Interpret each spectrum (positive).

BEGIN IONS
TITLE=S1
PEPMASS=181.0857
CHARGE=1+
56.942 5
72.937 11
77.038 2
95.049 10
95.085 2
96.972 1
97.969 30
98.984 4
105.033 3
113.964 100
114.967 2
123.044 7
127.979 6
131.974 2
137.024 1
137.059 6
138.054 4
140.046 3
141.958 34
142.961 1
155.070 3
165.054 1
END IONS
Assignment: Ion formula C10H13O3+; adduct and structure open. Some main peaks are unassigned, so the spectrum may be mixed. Observed at 3.5 min.

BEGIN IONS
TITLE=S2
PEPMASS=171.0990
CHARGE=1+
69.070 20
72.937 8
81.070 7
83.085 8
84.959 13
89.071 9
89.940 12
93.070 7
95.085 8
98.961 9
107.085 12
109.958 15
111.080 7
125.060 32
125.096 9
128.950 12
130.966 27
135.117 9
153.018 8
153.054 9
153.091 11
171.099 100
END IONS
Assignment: Ion formula C7H16NaO3+; adduct and structure open. This ion alone may not settle the call. Observed at 3.4 min.

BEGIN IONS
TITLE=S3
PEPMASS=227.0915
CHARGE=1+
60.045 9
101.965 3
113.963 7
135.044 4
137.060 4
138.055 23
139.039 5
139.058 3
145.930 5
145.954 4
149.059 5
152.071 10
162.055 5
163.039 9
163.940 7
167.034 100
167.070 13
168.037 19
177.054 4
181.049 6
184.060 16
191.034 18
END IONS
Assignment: Tentative composition C11H15O5+. Observed at 3.3 min.
Assigned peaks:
- 181.049: C9H9O4+ loss of C2H6O
- 177.054: C10H9O3+ loss of CH6O2
- 167.070: C9H11O3+ loss of C2H4O2
- 167.034: C8H7O4+ loss of C3H8O
- 163.039: C9H7O3+ loss of C2H8O2
- 149.059: C9H9O2+ loss of C2H6O3
- 139.039: C7H7O3+ loss of C4H8O2
Structure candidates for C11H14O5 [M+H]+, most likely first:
- CCOC1CC2OC(=O)C1C=C2C(=O)OC 0.18
- pyrenocine B, COc1cc(=O)oc(C)c1C(=O)CC(C)O 0.09
- CCOC(=O)C1=C(C)C(C(=O)OC)=C(O)C1 0.04
- none of these 0.69

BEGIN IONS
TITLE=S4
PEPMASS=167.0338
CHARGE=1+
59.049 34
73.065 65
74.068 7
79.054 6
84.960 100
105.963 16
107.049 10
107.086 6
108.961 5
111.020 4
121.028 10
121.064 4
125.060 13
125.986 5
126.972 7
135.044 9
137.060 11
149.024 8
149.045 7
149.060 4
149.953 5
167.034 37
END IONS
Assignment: C8H7O4+; most likely C8H6O4 as [M+H]+. No structure assigned. Some main peaks are unassigned, so the spectrum may be mixed. Observed at 3.4 min.

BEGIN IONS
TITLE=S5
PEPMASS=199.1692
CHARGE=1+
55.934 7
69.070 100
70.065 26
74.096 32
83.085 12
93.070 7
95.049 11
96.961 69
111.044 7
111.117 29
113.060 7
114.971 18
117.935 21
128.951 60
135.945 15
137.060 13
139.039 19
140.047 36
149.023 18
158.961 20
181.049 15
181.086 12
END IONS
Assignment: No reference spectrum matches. No formula scored well. Fragments with one fitting formula: 113.060 C6H9O2+, 111.117 C8H15+, 83.085 C6H11+, 69.070 C5H9+. Observed at 3.5 min.

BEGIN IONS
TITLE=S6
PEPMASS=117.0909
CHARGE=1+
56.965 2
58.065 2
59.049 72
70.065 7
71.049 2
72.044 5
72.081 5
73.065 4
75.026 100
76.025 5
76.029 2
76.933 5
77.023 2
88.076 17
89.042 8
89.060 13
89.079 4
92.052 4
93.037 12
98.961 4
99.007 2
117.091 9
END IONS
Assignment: Ion formula C6H13O2+; adduct and structure open. This scan alone may not settle the call. Some main peaks are unassigned, so the spectrum may be mixed. Observed at 3.5 min.

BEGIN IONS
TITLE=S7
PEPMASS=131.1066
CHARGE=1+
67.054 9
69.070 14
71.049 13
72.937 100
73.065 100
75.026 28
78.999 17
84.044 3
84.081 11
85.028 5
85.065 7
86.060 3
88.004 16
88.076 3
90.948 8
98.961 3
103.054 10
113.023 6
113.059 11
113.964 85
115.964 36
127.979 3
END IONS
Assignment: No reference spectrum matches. No formula scored well. Fragments with one fitting formula: 85.065 C5H9O+, 84.081 C5H10N+, 73.065 C4H9O+, 71.049 C4H7O+, 69.070 C5H9+. Observed at 3.5 min.

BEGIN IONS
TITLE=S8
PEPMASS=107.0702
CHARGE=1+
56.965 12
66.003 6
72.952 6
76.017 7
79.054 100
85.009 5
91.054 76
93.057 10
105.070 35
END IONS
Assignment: Ion formula C4H11O3+; adduct and structure open. Some main peaks are unassigned, so the spectrum may be mixed. Observed at 3.5 min.

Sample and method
Listed for the study as a whole: Aspergillaceae sp., Meruliaceae sp.
Mass spectrometer: Q Exactive Plus
Study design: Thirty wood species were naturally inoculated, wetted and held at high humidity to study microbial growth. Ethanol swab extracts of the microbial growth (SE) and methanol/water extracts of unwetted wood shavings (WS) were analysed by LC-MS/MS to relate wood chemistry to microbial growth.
Material: unwetted wood shavings
Extract: 50/50 methanol/water
Title: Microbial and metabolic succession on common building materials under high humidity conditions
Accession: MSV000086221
